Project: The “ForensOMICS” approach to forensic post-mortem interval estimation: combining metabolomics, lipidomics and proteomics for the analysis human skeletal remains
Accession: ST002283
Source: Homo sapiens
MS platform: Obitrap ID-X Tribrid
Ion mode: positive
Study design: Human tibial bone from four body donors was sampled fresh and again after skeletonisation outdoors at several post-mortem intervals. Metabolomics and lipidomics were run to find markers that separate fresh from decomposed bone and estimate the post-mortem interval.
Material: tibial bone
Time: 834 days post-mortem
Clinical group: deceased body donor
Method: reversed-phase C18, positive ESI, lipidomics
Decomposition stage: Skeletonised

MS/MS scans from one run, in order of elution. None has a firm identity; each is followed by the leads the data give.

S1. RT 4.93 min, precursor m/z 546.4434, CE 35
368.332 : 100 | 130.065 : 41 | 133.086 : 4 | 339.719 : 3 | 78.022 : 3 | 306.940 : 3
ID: Formula candidates: C34H61NO2P+ 0.12. Low-mass fragments fit 130.065 C9H8N+.

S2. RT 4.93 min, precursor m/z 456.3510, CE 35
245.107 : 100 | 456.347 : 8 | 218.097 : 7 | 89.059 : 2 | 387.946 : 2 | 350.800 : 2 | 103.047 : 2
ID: Formula candidates: C26H50NO3S+ 0.86. Top candidate: [M+H]+ of C26H49NO3S.

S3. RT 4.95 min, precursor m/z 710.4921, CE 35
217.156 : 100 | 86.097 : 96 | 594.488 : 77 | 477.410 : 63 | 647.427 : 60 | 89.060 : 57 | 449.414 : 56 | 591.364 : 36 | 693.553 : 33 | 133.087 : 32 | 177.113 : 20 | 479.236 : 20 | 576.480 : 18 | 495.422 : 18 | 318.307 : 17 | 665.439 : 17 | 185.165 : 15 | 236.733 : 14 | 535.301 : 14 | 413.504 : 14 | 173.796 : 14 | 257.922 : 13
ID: Low-mass fragments fit 89.060 C4H9O2+, 86.097 C5H12N+. The spectrum may be mixed.
